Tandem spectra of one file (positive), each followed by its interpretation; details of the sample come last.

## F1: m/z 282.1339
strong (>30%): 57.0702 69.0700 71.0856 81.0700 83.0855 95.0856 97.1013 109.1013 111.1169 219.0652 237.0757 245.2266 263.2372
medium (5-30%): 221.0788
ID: Likely formula C14H16O5 ([M+NH4]+, ion C14H20NO5+). tR 1.9 min.
Ranked candidates for C14H16O5 [M+NH4]+: ethyl 4,6-dimethoxy-3-methyl-1-benzofuran-2-carboxylate, CCOC(=O)c1oc2cc(OC)cc(OC)c2c1C: 0.12; CCOC(=O)c1c(C)oc2cc(OCC)c(O)cc12: 0.08; ethyl 5,6-dimethoxy-2-methyl-1-benzofuran-3-carboxylate, CCOC(=O)c1c(C)oc2cc(OC)c(OC)cc12: 0.08; none of these: 0.72
Peak assignments: 57.0702: C4H9+; 69.0700: C5H9+; 71.0856: C5H11+; 81.0700: C6H9+; 83.0855: C6H11+ loss of C8H9NO5; 95.0856: C7H11+ loss of C7H9NO5; 97.1013: C7H13+ loss of C7H7NO5; 109.1013: C8H13+ loss of C6H7NO5; 111.1169: C8H15+ loss of C6H5NO5; 219.0652: C12H11O4+ loss of C2H9NO; 237.0757: C12H13O5+ loss of C2H7N

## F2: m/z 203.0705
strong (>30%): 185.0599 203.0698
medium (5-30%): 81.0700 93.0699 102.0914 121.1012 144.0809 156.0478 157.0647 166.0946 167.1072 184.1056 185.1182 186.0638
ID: Likely formula C12H10O3 ([M+H]+, ion C12H11O3+). tR 1.9 min.
Peak assignments: 157.0647: C11H9O+ loss of CH2O2; 185.0599: C12H9O2+ loss of H2O; 203.0698: C12H11O3+ (precursor)

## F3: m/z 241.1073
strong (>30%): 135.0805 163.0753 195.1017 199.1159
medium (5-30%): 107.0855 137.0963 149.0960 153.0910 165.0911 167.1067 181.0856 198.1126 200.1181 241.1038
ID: Likely formula C12H16O5 ([M+H]+, ion C12H17O5+). tR 2.0 min.
Peak assignments: 107.0855: C8H11+ loss of C4H6O5; 135.0805: C9H11O+ loss of C3H6O4; 137.0963: C9H13O+ loss of C3H4O4; 149.0960: C10H13O+ loss of C2H4O4; 153.0910: C9H13O2+ loss of C3H4O3; 163.0753: C10H11O2+ loss of C2H6O3; 165.0911: C10H13O2+ loss of C2H4O3; 167.1067: C10H15O2+ loss of C2H2O3; 181.0856: C10H13O3+ loss of C2H4O2; 195.1017: C11H15O3+ loss of CH2O2

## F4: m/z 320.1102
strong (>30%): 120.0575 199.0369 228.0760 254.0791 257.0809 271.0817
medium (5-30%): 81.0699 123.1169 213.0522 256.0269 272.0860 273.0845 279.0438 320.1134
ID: Likely formula C14H19NO6 ([M+Na]+, ion C14H19NNaO6+). A better scan would help confirm this. tR 2.0 min.
Peak assignments: 81.0699: C6H9+; 120.0575: C8H8O+•; 123.1169: C9H15+ loss of C5H4NNaO6; 199.0369: C10H8NaO3+ loss of C4H11NO3; 213.0522: C11H10NaO3+ loss of C3H9NO3; 228.0760: C12H13NaO3+•; 320.1134: C14H19NNaO6+ (precursor)

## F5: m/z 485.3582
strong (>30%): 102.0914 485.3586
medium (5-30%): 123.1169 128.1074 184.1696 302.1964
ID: Likely CC1(C)CC(OC(=O)CCC(=O)OC2CC(C)(C)N(CCO)C(C)(C)C2)CC(C)(C)N1CCO (C26H48N2O6, [M+H]+). Class: Piperidines. tR 2.0 min.
Ranked candidates for C26H48N2O6 [M+H]+: CC1(C)CC(OC(=O)CCC(=O)OC2CC(C)(C)N(CCO)C(C)(C)C2)CC(C)(C)N1CCO: 0.72; CCON1C(C)(C)CC(OC(=O)CCC(=O)OC2CC(C)(C)N(OCC)C(C)(C)C2)CC1(C)C: 0.04; none of these: 0.24
Peak assignments: 102.0914: C5H12NO+; 123.1169: C9H15+; 128.1074: C7H14NO+; 184.1696: C11H22NO+ from *C1CC(C)(C)N(CCO)C(C)(C)C1; 302.1964: C15H28NO5+ from *OC(=O)CCC(=O)OC1CC(C)(C)N(CCO)C(C)(C)C1; 485.3586: C26H49N2O6+ (precursor)

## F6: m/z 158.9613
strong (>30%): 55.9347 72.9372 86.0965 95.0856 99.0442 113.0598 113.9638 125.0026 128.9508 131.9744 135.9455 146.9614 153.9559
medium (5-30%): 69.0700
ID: Reads as iron adduct ion (FeC3H5NO3+). tR 2.0 min.

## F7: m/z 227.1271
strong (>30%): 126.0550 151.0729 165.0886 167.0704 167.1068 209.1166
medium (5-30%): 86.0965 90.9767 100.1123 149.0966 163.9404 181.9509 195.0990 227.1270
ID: Neutral losses: H2O to 209.1166, C2H4O2 to 167.1068. Small ions: 167.1068 C10H15O2+, 167.0704 C9H11O3+, 149.0966 C10H13O+, 86.0965 C5H12N+. Commonly read as 86.0965 (leucine or isoleucine immonium), though other structures fit. tR 2.0 min.

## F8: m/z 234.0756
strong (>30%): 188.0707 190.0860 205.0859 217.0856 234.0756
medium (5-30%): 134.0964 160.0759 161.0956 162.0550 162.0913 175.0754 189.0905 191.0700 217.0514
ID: Ion formula probably C12H12NO4+. A better scan would help confirm this. tR 2.0 min.
Peak assignments: 134.0964: C9H12N+ loss of C3O4; 160.0759: C10H10NO+ loss of C2H2O3; 162.0550: C9H8NO2+ loss of C3H4O2; 162.0913: C10H12NO+ loss of C2O3; 175.0754: C11H11O2+ loss of CHNO2; 188.0707: C11H10NO2+ loss of CH2O2; 190.0860: C11H12NO2+ loss of CO2; 191.0700: C11H11O3+ loss of HNCO; 234.0756: C12H12NO4+ (precursor)

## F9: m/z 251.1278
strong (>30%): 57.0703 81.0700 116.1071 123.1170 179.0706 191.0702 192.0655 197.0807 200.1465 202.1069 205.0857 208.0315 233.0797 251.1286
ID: Likely formula C14H18O4 ([M+H]+, ion C14H19O4+). tR 2.1 min.
Peak assignments: 57.0703: C4H9+ loss of C10H10O4; 81.0700: C6H9+ loss of C8H10O4; 123.1170: C9H15+ loss of C5H4O4; 179.0706: C10H11O3+ loss of C4H8O; 191.0702: C11H11O3+ loss of C3H8O; 197.0807: C10H13O4+ loss of C4H6; 205.0857: C12H13O3+ loss of C2H6O; 251.1286: C14H19O4+ (precursor)

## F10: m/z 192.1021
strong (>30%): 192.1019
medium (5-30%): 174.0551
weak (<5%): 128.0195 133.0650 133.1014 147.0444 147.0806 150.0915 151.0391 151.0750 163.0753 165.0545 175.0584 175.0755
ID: Ion formula C11H14NO2+; adduct and structure open. A better scan would help confirm this. tR 2.1 min.

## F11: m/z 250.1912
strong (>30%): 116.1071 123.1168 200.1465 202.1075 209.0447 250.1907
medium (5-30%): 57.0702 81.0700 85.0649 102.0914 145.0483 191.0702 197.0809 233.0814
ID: Small ions: 123.1168 C9H15+, 116.1071 C6H14NO+, 102.0914 C5H12NO+, 85.0649 C5H9O+, 81.0700 C6H9+, 57.0702 C4H9+. tR 2.1 min.

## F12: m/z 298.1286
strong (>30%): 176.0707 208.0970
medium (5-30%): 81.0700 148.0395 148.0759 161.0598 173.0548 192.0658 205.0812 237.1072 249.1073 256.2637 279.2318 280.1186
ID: Ion formula probably C14H20NO6+. tR 2.1 min.
Peak assignments: 81.0700: C6H9+; 148.0395: C8H6NO2+ loss of C6H14O4; 148.0759: C9H10NO+ loss of C5H10O5; 161.0598: C10H9O2+ loss of C4H11NO4; 176.0707: C10H10NO2+ loss of C4H10O4; 192.0658: C10H10NO3+ loss of C4H10O3; 208.0970: C11H14NO3+ loss of C3H6O3; 280.1186: C14H18NO5+ loss of H2O

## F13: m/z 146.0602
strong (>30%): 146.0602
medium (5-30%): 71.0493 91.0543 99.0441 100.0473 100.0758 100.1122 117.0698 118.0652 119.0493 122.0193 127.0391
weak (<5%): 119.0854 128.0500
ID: Ion formula probably C9H8NO+. tR 2.1 min.

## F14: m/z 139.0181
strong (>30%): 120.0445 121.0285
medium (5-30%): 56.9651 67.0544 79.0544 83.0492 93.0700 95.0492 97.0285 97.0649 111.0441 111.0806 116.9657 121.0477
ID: Unknown. tR 2.1 min.

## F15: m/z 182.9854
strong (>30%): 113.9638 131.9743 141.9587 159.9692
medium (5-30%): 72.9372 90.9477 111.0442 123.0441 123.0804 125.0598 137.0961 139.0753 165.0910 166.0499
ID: Reads as iron adduct ion (FeC5H7N2O2+). A better scan would help confirm this. tR 2.1 min.

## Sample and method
Source: Alternaria
Instrument: Q Exactive
Sample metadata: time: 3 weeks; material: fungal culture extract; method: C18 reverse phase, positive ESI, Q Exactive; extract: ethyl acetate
Title: Chemical and Genetic Fungal Diversity
